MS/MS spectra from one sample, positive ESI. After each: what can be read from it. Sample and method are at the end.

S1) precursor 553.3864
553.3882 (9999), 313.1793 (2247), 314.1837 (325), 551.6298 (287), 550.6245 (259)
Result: Best ion formula, uncertain: C30H58NaO5S+. Elutes at 11.8 min.
Structure candidates for C30H58O5S [M+Na]+, most likely first: 48% Didodecyl 3,3'-sulphinylbispropionate, CCCCCCCCCCCCOC(=O)CC[S+]([O-])CCC(=O)OCCCCCCCCCCCC; 52% something else
Peak formulas, by exact mass: 313.1793 C15H30NaO3S+; 553.3882 C30H58NaO5S+ precursor

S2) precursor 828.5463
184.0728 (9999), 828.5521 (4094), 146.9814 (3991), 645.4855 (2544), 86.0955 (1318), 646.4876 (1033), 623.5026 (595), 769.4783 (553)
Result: Best ion formula, uncertain: C46H80NNaO8P+. Likely class: Glycerophospholipids. Elutes at 12.1 min.
Peak formulas, by exact mass: 86.0955 C5H12N+; 146.9814 C2H5NaO4P+; 828.5521 C46H80NNaO8P+ precursor

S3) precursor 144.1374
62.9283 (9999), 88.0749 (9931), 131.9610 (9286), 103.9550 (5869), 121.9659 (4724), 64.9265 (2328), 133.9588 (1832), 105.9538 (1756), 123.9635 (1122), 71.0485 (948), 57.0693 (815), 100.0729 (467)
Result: C8H18NO+; most likely C8H17NO as [M+H]+. No structure assigned. Some main peaks are unassigned, so the spectrum may be mixed. Elutes at 14.2 min.

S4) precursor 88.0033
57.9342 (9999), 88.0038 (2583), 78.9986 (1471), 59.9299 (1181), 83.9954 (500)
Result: Likely inorganic or metal-containing ion. Elutes at 14.7 min.

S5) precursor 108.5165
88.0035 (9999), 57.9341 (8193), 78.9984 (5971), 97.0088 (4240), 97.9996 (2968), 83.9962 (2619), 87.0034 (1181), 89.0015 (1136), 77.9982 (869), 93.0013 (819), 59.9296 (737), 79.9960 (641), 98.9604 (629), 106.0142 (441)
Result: Likely inorganic or metal-containing ion. A better scan would help confirm this. Elutes at 14.7 min.

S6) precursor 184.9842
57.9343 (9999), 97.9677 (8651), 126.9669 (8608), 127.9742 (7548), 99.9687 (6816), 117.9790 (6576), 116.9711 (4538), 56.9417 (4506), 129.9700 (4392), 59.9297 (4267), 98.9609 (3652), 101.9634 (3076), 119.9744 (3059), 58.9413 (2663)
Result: Likely inorganic or metal-containing ion. Elutes at 14.7 min.

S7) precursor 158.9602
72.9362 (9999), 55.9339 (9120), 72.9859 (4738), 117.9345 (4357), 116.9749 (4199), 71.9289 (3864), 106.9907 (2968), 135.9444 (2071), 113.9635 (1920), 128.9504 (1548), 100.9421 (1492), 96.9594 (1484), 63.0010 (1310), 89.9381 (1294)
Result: Likely inorganic or metal-containing ion. Elutes at 14.9 min.

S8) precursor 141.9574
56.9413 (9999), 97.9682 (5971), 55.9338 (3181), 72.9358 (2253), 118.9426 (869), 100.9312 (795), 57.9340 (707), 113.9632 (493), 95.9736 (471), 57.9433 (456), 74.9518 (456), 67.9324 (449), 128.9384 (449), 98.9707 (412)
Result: Likely inorganic or metal-containing ion. Elutes at 15.0 min.

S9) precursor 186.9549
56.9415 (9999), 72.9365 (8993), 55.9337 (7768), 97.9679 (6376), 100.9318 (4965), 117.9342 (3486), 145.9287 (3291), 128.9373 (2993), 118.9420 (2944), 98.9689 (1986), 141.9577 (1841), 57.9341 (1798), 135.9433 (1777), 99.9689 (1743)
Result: Likely inorganic or metal-containing ion. Elutes at 15.1 min.

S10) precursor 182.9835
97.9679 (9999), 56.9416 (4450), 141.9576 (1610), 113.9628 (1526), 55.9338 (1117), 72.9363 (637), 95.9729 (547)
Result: Likely inorganic or metal-containing ion. Elutes at 15.1 min.

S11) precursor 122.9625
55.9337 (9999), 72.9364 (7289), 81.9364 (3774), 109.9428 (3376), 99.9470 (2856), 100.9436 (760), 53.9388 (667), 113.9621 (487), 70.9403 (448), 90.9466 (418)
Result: Likely inorganic or metal-containing ion. Elutes at 15.2 min.

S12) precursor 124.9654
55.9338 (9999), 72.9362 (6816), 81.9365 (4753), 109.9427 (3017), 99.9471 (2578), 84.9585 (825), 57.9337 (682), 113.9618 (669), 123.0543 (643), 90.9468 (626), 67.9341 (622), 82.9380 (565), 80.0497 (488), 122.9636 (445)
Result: Likely inorganic or metal-containing ion. Elutes at 15.3 min.

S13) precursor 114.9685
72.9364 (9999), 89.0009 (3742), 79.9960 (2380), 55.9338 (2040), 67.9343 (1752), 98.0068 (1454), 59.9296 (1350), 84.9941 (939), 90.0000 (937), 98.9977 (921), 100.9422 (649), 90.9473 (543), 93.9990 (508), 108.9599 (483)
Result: Likely inorganic or metal-containing ion. Elutes at 15.3 min.

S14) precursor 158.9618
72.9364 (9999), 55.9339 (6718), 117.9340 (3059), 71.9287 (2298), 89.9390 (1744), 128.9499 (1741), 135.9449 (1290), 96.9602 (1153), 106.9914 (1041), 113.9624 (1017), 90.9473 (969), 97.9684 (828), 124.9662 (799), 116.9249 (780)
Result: Likely inorganic or metal-containing ion. Elutes at 15.6 min.

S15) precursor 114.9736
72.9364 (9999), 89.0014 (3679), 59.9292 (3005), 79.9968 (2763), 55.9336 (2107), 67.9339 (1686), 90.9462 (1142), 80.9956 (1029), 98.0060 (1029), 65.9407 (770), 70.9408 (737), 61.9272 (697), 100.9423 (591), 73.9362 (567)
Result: Likely inorganic or metal-containing ion. Elutes at 15.6 min.

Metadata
Source: Mus musculus
Acquired on: impact II
Method: reversed-phase C18, positive mode, Impact II QTOF
Material: lung
Project: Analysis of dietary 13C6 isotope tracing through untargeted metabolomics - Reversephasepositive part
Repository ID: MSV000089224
